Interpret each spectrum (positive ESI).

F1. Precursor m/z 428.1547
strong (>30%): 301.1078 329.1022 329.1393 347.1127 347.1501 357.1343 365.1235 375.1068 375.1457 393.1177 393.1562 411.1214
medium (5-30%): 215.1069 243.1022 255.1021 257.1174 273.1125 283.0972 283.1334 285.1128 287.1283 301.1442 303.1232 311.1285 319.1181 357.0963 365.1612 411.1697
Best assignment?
Ion C19H26NO10+, likely [M+NH4]+ of C19H22O10; structure open. It comes off at 233 s.
Peak assignments: 215.1069 = C14H15O2+; 243.1022 = C15H15O3+; 255.1021 = C16H15O3+; 257.1174 = C16H17O3+; 273.1125 = C16H17O4+; 283.0972 = C17H15O4+; 283.1334 = C18H19O3+; 285.1128 = C17H17O4+; 287.1283 = C17H19O4+; 301.1078 = C17H17O5+; 301.1442 = C18H21O4+; 303.1232 = C17H19O5+; 319.1181 = C17H19O6+; 329.1022 = C18H17O6+ loss of CH9NO4; 347.1127 = C18H19O7+ loss of CH7NO3; 365.1235 = C18H21O8+ loss of CH5NO2

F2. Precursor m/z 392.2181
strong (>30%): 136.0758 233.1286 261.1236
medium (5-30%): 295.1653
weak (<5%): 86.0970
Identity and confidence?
[M+H]+ of C20H29N3O5; a weak lead is Pro-Tyr-Ile, CCC(C)C(NC(=O)C(Cc1ccc(O)cc1)NC(=O)C1CCCN1)C(=O)O or something close to it. It comes off at 240 s.
Possible structures for C20H29N3O5 [M+H]+ (probability): 10% Pro-Tyr-Ile, CCC(C)C(NC(=O)C(Cc1ccc(O)cc1)NC(=O)C1CCCN1)C(=O)O; 5% Pro-Tyr-Leu, CC(C)CC(NC(=O)C(Cc1ccc(O)cc1)NC(=O)C1CCCN1)C(=O)O; 85% other
Peak assignments: 136.0758 = C8H10NO+; 233.1286 = C13H17N2O2+; 261.1236 = C14H17N2O3+; 295.1653 = C15H23N2O4+ loss of C5H7NO

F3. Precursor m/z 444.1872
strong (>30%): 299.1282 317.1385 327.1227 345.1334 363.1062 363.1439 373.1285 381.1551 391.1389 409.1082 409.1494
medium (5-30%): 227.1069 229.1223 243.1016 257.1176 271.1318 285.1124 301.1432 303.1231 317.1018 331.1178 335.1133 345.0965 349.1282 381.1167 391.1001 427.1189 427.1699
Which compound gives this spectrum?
Ion C20H30NO10+, likely [M+NH4]+ of C20H26O10; structure open. It comes off at 245 s.
Peak assignments: 227.1069 = C15H15O2+; 229.1223 = C15H17O2+; 243.1016 = C15H15O3+; 285.1124 = C17H17O4+; 299.1282 = C18H19O4+; 303.1231 = C17H19O5+; 317.1385 = C18H21O5+; 331.1178 = C18H19O6+; 335.1133 = C17H19O7+; 345.1334 = C19H21O6+ loss of CH9NO4; 373.1285 = C20H21O7+ loss of H9NO3; 381.1551 = C19H25O8+ loss of CH5NO2; 391.1389 = C20H23O8+ loss of 2 H2O + NH3

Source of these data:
Source given for the study: environmental samples
MS platform: Q Exactive
Preparation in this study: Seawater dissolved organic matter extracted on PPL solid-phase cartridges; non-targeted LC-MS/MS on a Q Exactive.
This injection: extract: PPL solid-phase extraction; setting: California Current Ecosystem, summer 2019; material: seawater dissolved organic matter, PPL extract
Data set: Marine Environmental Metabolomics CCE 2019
